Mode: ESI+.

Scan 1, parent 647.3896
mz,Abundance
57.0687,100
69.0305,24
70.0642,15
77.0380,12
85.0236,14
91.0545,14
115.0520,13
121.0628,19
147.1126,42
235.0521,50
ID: By mass alone: 91.0545 C7H7+, 70.0642 C4H8N+, 57.0687 C4H9+. RT 192 s.

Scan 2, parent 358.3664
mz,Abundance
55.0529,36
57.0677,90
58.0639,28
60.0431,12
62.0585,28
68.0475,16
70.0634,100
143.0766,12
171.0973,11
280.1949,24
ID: [M+H]+ of C22H47NO2; a weak lead is Stearyldiethanolamine, CCCCCCCCCCCCCCCCCCN(CCO)CCO or something close to it. RT 175 s.
Peak assignments: m/z 55.0529 C4H7+ | m/z 58.0639 C3H8N+ | m/z 60.0431 C2H6NO+ | m/z 62.0585 C2H8NO+ | m/z 70.0634 C4H8N+
Candidates for C22H47NO2 [M+H]+, with the chance of each: Stearyldiethanolamine, CCCCCCCCCCCCCCCCCCN(CCO)CCO (53%) | not listed (47%)

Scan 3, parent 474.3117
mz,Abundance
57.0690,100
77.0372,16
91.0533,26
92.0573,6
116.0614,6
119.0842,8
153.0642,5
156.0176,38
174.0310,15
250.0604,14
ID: Tentative composition C28H45NO3P+. RT 180 s.
Peak assignments: m/z 57.0690 C4H9+ | m/z 77.0372 C6H5+ | m/z 91.0533 C7H7+ | m/z 119.0842 C9H11+ | m/z 174.0310 C6H9NO3P+ | m/z 250.0604 C12H13NO3P+
Candidates for C28H44NO3P [M+H]+, with the chance of each: CC(C)(C)c1ccc(OP(N)(=O)Oc2ccc(C(C)(C)C)cc2C(C)(C)C)c(C(C)(C)C)c1 (in silico) (15%) | not listed (85%)

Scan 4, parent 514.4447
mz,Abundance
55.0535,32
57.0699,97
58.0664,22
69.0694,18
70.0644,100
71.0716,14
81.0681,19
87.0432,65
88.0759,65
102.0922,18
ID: Tentative formulas, best first: C30H60NO5+, score 0.80. Assuming C30H60NO5+: fragment formulas: 87.0432 C4H7O2+, 81.0681 C6H9+, 69.0694 C5H9+, 57.0699 C4H9+, 55.0535 C4H7+. RT 184 s.

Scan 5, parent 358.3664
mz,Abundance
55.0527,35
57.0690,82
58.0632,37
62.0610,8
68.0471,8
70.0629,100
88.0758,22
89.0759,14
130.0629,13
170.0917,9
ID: Ion formula C22H48NO2+; adduct and structure open. A better scan would help confirm this. Much of the strong signal is not assigned to this ion. RT 175 s.

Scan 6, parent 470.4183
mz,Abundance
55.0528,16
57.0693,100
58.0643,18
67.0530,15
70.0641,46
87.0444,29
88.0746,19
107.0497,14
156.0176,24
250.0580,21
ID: Tentative formulas, best first: C28H56NO4+, score 0.64. Assuming C28H56NO4+: fragment formulas: 107.0497 C7H7O+, 88.0746 C4H10NO+, 87.0444 C4H7O2+, 70.0641 C4H8N+, 67.0530 C5H7+, 58.0643 C3H8N+, 57.0693 C4H9+, 55.0528 C4H7+. RT 177 s.

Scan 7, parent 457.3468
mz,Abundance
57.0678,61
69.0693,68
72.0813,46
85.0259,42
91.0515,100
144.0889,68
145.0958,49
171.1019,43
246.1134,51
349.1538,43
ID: By mass alone: 145.0958 C6H13N2O2+, 72.0813 C4H10N+, 69.0693 C5H9+. RT 171 s.

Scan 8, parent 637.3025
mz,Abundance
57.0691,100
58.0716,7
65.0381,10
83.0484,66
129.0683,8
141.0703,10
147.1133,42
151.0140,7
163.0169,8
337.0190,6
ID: By mass alone: 57.0691 C4H9+. RT 174 s.

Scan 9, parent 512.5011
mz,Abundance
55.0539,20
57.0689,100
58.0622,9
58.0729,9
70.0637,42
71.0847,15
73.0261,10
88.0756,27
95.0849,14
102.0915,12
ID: Tentative formulas, best first: C32H66NO3+, score 0.78. Assuming C32H66NO3+: main product ions: 102.0915 C5H12NO+, 95.0849 C7H11+, 88.0756 C4H10NO+, 71.0847 C5H11+, 70.0637 C4H8N+, 57.0689 C4H9+, 55.0539 C4H7+. RT 172 s.

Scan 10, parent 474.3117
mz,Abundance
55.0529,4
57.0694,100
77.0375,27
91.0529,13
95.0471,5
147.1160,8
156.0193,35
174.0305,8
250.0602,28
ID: Tentative composition C28H45NO3P+. RT 179 s.
Peak assignments: m/z 55.0529 C4H7+ | m/z 57.0694 C4H9+ | m/z 77.0375 C6H5+ | m/z 91.0529 C7H7+ | m/z 147.1160 C11H15+ | m/z 174.0305 C6H9NO3P+ | m/z 250.0602 C12H13NO3P+
Candidates for C28H44NO3P [M+H]+, with the chance of each: CC(C)(C)c1ccc(OP(N)(=O)Oc2ccc(C(C)(C)C)cc2C(C)(C)C)c(C(C)(C)C)c1 (in silico) (15%) | not listed (85%)

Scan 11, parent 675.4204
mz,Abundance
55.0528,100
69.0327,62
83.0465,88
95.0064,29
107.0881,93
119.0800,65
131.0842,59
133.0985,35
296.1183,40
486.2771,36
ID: By mass alone: 119.0800 C4H11N2O2+, 55.0528 C4H7+. RT 194 s.

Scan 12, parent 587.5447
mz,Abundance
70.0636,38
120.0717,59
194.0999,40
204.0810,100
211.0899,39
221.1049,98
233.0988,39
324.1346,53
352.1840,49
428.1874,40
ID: Ion formula C36H72N2NaO2+; adduct and structure open. Another ion of the same compound would help confirm this. Much of the strong signal is not assigned to this ion. RT 185 s.

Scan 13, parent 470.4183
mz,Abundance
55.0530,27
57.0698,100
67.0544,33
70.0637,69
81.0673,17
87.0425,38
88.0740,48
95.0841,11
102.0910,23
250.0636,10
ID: Tentative composition C28H56NO4+. This spectrum alone may not be enough to confirm it. RT 177 s.
Peak assignments: m/z 55.0530 C4H7+ | m/z 57.0698 C4H9+ | m/z 67.0544 C5H7+ | m/z 87.0425 C4H7O2+ | m/z 95.0841 C7H11+

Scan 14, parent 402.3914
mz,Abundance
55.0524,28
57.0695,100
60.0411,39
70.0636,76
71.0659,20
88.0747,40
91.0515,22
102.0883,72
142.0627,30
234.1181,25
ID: By mass alone: 88.0747 C4H10NO+, 70.0636 C4H8N+, 57.0695 C4H9+, 55.0524 C4H7+. RT 181 s.

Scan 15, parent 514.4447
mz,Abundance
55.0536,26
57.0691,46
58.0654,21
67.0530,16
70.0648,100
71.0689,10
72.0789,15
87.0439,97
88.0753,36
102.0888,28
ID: Tentative formulas, best first: C30H60NO5+, score 0.76. Assuming C30H60NO5+: peaks explained: 87.0439 C4H7O2+, 67.0530 C5H7+, 57.0691 C4H9+, 55.0536 C4H7+. RT 183 s.

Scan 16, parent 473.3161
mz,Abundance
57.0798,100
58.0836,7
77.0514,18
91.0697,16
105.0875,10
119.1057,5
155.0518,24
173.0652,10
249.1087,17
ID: Ion formula C29H46O3P+; adduct and structure open. A better scan would help confirm this. Much of the strong signal is not assigned to this ion. RT 188 s.

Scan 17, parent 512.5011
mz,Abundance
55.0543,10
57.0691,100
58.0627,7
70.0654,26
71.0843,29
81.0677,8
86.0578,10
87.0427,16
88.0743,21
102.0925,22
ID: Tentative formulas, best first: C32H66NO3+, score 0.76. Assuming C32H66NO3+: peaks explained: 102.0925 C5H12NO+, 88.0743 C4H10NO+, 87.0427 C4H7O2+, 71.0843 C5H11+, 70.0654 C4H8N+, 57.0691 C4H9+, 55.0543 C4H7+. RT 192 s.

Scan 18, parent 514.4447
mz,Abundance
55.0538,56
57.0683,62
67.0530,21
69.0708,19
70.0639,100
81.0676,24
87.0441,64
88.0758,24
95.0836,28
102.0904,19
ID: Tentative formulas, best first: C30H60NO5+, score 0.80. Assuming C30H60NO5+: fragment formulas: 95.0836 C7H11+, 87.0441 C4H7O2+, 69.0708 C5H9+, 67.0530 C5H7+, 57.0683 C4H9+, 55.0538 C4H7+. RT 182 s.

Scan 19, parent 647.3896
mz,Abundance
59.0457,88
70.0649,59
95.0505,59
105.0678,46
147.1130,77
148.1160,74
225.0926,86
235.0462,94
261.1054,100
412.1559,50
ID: By mass alone: 70.0649 C4H8N+. RT 191 s.

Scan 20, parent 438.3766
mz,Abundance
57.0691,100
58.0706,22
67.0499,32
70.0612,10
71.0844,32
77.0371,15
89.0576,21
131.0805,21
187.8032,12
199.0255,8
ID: Ion C23H52NO6+, likely [M+NH4]+ of C23H48O6; structure open. A better scan would help confirm this. RT 165 s.
Peak assignments: m/z 57.0691 C4H9+ | m/z 71.0844 C5H11+ | m/z 77.0371 C6H5+
Candidates for C23H48O6 [M+NH4]+, with the chance of each: 2-[2-[2-[2-(2-tridecoxyethoxy)ethoxy]ethoxy]ethoxy]ethanol, CCCCCCCCCCCCCOCCOCCOCCOCCOCCO (21%) | not listed (79%)

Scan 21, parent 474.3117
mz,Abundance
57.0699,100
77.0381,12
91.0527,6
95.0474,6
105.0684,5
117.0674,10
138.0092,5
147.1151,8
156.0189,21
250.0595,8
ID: Tentative composition C28H45NO3P+. Class: Benzene and substituted derivatives. RT 179 s.
Peak assignments: m/z 57.0699 C4H9+ | m/z 77.0381 C6H5+ | m/z 91.0527 C7H7+ | m/z 105.0684 C8H9+ | m/z 147.1151 C11H15+ | m/z 250.0595 C12H13NO3P+
Candidates for C28H44NO3P [M+H]+, with the chance of each: CC(C)(C)c1ccc(OP(N)(=O)Oc2ccc(C(C)(C)C)cc2C(C)(C)C)c(C(C)(C)C)c1 (in silico) (15%) | not listed (85%)

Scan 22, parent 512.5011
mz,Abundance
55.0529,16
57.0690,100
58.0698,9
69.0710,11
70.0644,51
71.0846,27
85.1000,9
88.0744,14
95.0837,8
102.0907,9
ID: Tentative formulas, best first: C32H66NO3+, score 0.81. Assuming C32H66NO3+: fragments: 102.0907 C5H12NO+, 95.0837 C7H11+, 88.0744 C4H10NO+, 85.1000 C6H13+, 71.0846 C5H11+, 70.0644 C4H8N+, 69.0710 C5H9+, 57.0690 C4H9+, 55.0529 C4H7+. RT 194 s.

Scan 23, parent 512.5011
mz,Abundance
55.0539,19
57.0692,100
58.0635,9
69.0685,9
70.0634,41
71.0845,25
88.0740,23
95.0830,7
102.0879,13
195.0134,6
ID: Tentative formulas, best first: C32H66NO3+, score 0.79. Assuming C32H66NO3+: fragment formulas: 88.0740 C4H10NO+, 71.0845 C5H11+, 70.0634 C4H8N+, 69.0685 C5H9+, 58.0635 C3H8N+, 57.0692 C4H9+, 55.0539 C4H7+. RT 191 s.

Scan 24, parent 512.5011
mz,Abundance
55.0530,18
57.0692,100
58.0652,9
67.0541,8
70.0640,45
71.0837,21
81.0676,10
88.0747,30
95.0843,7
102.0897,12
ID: Tentative formulas, best first: C32H66NO3+, score 0.79. Assuming C32H66NO3+: fragment formulas: 102.0897 C5H12NO+, 95.0843 C7H11+, 88.0747 C4H10NO+, 71.0837 C5H11+, 70.0640 C4H8N+, 67.0541 C5H7+, 58.0652 C3H8N+, 57.0692 C4H9+, 55.0530 C4H7+. RT 193 s.

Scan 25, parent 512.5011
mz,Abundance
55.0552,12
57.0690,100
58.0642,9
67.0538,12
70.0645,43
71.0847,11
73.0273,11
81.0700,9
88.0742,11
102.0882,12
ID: Tentative formulas, best first: C32H66NO3+, score 0.76. Assuming C32H66NO3+: assigned ions: 88.0742 C4H10NO+, 81.0700 C6H9+, 73.0273 C3H5O2+, 71.0847 C5H11+, 70.0645 C4H8N+, 67.0538 C5H7+, 58.0642 C3H8N+, 57.0690 C4H9+, 55.0552 C4H7+. RT 173 s.

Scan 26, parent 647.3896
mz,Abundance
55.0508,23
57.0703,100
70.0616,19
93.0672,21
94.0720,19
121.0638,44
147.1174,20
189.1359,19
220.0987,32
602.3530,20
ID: By mass alone: 57.0703 C4H9+. RT 190 s.

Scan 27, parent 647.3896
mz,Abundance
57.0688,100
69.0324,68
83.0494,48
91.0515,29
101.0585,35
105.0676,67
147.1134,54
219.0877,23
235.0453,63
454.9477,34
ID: By mass alone: 57.0688 C4H9+. RT 190 s.

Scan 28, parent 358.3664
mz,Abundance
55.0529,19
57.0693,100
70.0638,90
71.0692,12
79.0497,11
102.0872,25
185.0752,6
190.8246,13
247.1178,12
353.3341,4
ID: Ion C22H48NO2+, likely [M+H]+ of C22H47NO2; structure open. A better scan would help confirm this. RT 176 s.
Peak assignments: m/z 55.0529 C4H7+ | m/z 57.0693 C4H9+ | m/z 70.0638 C4H8N+

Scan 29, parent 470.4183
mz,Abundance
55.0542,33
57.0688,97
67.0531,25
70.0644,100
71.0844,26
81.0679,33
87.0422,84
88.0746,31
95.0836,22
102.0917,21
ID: Tentative formulas, best first: C28H56NO4+, score 0.78. Assuming C28H56NO4+: assigned ions: 102.0917 C5H12NO+, 95.0836 C7H11+, 88.0746 C4H10NO+, 87.0422 C4H7O2+, 71.0844 C5H11+, 70.0644 C4H8N+, 67.0531 C5H7+, 57.0688 C4H9+, 55.0542 C4H7+. RT 180 s.

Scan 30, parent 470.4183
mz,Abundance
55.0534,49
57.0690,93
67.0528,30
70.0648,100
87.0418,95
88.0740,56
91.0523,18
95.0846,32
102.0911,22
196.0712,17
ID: By mass alone: 88.0740 C4H10NO+, 70.0648 C4H8N+, 57.0690 C4H9+, 55.0534 C4H7+. RT 182 s.

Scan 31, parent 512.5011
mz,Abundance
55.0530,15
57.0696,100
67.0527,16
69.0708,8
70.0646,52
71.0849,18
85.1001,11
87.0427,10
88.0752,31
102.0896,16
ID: Tentative formulas, best first: C32H66NO3+, score 0.81. Assuming C32H66NO3+: peaks explained: 102.0896 C5H12NO+, 88.0752 C4H10NO+, 87.0427 C4H7O2+, 85.1001 C6H13+, 71.0849 C5H11+, 70.0646 C4H8N+, 69.0708 C5H9+, 67.0527 C5H7+, 57.0696 C4H9+, 55.0530 C4H7+. RT 192 s.

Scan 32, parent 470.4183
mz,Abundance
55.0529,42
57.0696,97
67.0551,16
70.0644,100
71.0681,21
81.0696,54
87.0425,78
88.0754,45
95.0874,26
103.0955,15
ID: Tentative formulas, best first: C28H56NO4+, score 0.80. Assuming C28H56NO4+: main product ions: 88.0754 C4H10NO+, 87.0425 C4H7O2+, 81.0696 C6H9+, 70.0644 C4H8N+, 67.0551 C5H7+, 57.0696 C4H9+, 55.0529 C4H7+. RT 181 s.

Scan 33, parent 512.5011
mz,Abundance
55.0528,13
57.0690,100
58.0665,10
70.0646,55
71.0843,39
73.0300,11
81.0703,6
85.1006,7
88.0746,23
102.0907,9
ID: Tentative formulas, best first: C32H66NO3+, score 0.82. Assuming C32H66NO3+: main product ions: 102.0907 C5H12NO+, 88.0746 C4H10NO+, 85.1006 C6H13+, 81.0703 C6H9+, 71.0843 C5H11+, 70.0646 C4H8N+, 58.0665 C3H8N+, 57.0690 C4H9+, 55.0528 C4H7+. RT 173 s.

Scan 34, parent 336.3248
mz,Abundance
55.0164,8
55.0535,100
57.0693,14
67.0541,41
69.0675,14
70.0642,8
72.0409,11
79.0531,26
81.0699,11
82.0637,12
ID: A weak lead: FA 22:2 amide, C22H41NO, [M+H]+. RT 174 s.
Peak assignments: m/z 55.0164 C3H3O+ | m/z 55.0535 C4H7+ | m/z 57.0693 C4H9+ | m/z 67.0541 C5H7+ | m/z 70.0642 C4H8N+ | m/z 79.0531 C6H7+ | m/z 81.0699 C6H9+ | m/z 82.0637 C5H8N+

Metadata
Organism or sample type: Antarctic bacteria
Acquired on: Agilent QTOF
Treatment: sodium nitroprusside (SNP)
Medium: ES
Title: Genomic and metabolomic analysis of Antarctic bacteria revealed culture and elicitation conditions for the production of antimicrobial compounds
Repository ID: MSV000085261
